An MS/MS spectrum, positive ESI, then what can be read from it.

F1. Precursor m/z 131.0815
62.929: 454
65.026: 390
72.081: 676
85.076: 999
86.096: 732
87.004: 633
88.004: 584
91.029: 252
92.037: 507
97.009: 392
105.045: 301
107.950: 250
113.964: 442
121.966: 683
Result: Likely formula C5H10N2O2 ([M+H]+, ion C5H11N2O2+). Much of the strong signal is not assigned to this ion. Eluted at 6.8 min.

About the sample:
Organism: Mus musculus
Instrument: Q-Exactive
Preparation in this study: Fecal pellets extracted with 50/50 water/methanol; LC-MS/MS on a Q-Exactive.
Sample metadata: cage: 3; latitude and longitude as deposited: 32.84 N, 117.26 W; extract: 50/50 water/methanol; genotype: LDLR knockout; setting: On counter; time: collection 9; dose: 8 weeks; treatment: room air control; material: feces; medium: high-fat diet
Project: Mouse Fecal Metabolites
